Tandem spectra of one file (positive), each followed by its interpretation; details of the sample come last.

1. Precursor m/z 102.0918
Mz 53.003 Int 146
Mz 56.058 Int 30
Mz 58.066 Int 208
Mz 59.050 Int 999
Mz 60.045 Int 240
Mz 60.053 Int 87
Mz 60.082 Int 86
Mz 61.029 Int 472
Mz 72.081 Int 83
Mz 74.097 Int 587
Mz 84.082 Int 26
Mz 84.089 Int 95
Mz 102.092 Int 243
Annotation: Tentative composition C5H12NO+. Retention time: 5.3 min.
Peak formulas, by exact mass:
m/z 58.066 C3H8N+ loss of C2H4O
m/z 59.050 C3H7O+ loss of C2H5N
m/z 60.045 C2H6NO+ loss of C3H6
m/z 60.082 C3H10N+ loss of C2H2O
m/z 72.081 C4H10N+ loss of CH2O
m/z 74.097 C4H12N+ loss of CO
m/z 102.092 precursor

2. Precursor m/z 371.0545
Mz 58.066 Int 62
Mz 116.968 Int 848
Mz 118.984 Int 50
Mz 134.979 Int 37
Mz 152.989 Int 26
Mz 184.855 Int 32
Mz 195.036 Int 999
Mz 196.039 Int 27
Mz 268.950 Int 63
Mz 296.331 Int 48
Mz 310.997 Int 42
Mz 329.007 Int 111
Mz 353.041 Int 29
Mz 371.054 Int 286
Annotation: Reads as metal adduct ion. Retention time: 5.2 min.

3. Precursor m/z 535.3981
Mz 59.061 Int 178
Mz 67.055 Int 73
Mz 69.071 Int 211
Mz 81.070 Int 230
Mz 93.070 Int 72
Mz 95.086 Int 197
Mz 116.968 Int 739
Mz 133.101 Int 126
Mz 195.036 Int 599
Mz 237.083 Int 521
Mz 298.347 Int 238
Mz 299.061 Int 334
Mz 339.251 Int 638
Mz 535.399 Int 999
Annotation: Tentative composition C32H55O6+. A better scan would help confirm this. Some main peaks are unassigned, so the spectrum may be mixed. Retention time: 5.3 min.

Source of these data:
Organism or sample type: Homo sapiens
Mass spectrometer: Q-Exactive MS
Study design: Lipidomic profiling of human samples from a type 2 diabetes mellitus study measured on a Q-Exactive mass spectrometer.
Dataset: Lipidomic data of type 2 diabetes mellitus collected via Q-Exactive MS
Tags: metabolomics
